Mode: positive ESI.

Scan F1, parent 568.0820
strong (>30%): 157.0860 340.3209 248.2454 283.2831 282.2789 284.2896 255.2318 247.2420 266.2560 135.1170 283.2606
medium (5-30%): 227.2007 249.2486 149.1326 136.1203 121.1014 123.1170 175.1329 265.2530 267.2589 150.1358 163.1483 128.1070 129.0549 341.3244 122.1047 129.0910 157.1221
Fragments with one fitting formula: 163.1483 C12H19+, 149.1326 C11H17+, 135.1170 C10H15+, 129.0549 C6H9O3+, 123.1170 C9H15+, 121.1014 C9H13+. Formula: undetermined. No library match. It comes off at 34.5 min.

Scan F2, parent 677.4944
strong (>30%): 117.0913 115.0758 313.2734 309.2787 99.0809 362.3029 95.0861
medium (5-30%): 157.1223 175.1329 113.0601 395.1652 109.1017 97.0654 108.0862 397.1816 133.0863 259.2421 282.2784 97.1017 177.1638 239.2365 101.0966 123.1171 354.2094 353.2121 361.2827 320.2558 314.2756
Fragments with one fitting formula: 123.1171 C9H15+, 117.0913 C6H13O2+, 115.0758 C6H11O2+, 113.0601 C6H9O2+, 109.1017 C8H13+, 101.0966 C6H13O+, 99.0809 C6H11O+, 97.1017 C7H13+, 97.0654 C6H9O+, 95.0861 C7H11+. Formula: undetermined. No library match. It comes off at 34.5 min.

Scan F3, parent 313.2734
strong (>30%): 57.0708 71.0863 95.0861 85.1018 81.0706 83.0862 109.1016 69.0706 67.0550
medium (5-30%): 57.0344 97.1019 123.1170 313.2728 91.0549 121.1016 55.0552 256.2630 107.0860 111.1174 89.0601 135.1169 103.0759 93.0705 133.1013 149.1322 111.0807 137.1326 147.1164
Fragments with one fitting formula: 137.1326 C10H17+, 123.1170 C9H15+, 111.1174 C8H15+, 111.0807 C7H11O+, 109.1016 C8H13+, 107.0860 C8H11+, 103.0759 C5H11O2+, 97.1019 C7H13+, 95.0861 C7H11+, 93.0705 C7H9+, 91.0549 C7H7+, 89.0601 C4H9O2+, 85.1018 C6H13+, 83.0862 C6H11+, 81.0706 C6H9+, 71.0863 C5H11+, 69.0706 C5H9+, 67.0550 C5H7+. Formula: undetermined. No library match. It comes off at 34.5 min.

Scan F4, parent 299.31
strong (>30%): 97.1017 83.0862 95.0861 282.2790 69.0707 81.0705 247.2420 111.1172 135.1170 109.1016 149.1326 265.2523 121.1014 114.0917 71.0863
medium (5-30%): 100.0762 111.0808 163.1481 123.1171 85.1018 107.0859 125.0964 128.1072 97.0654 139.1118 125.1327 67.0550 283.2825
Fragments with one fitting formula: 97.1017 C7H13+, 97.0654 C6H9O+, 95.0861 C7H11+, 85.1018 C6H13+, 83.0862 C6H11+, 81.0705 C6H9+, 71.0863 C5H11+, 69.0707 C5H9+, 67.0550 C5H7+. Formula: undetermined. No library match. It comes off at 34.5 min.

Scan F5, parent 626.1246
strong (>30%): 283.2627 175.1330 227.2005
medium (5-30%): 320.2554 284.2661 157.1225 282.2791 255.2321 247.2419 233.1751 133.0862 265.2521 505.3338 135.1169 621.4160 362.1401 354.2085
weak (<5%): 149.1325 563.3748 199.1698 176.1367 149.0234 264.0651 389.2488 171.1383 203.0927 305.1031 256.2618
Fragments with one fitting formula: 135.1169 C10H15+. Formula: undetermined. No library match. It comes off at 34.5 min.

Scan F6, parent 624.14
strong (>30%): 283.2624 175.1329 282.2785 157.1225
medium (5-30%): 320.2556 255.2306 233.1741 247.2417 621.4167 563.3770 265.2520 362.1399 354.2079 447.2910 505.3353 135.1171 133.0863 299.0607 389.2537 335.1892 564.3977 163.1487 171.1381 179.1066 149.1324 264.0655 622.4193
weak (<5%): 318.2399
Fragments with one fitting formula: 163.1487 C12H19+, 135.1171 C10H15+. Formula: undetermined. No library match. It comes off at 34.5 min.

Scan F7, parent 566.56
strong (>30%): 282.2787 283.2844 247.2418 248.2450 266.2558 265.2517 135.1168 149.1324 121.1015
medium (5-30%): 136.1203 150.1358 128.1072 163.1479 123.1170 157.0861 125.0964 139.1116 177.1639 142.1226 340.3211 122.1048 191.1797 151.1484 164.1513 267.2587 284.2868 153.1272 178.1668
Fragments with one fitting formula: 151.1484 C11H19+, 128.1072 C7H14NO+, 125.0964 C8H13O+, 123.1170 C9H15+, 121.1015 C9H13+. Formula: undetermined. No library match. It comes off at 34.5 min.

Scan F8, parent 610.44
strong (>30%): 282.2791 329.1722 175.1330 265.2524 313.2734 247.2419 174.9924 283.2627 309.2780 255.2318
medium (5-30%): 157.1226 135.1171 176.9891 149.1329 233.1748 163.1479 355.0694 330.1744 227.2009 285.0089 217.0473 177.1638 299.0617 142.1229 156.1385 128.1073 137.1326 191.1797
Fragments with one fitting formula: 149.1329 C11H17+, 142.1229 C8H16NO+, 137.1326 C10H17+, 135.1171 C10H15+, 128.1073 C7H14NO+. Formula: undetermined. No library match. It comes off at 34.5 min.

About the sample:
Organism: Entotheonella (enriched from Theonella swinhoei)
Acquired on: Q Exactive
Project: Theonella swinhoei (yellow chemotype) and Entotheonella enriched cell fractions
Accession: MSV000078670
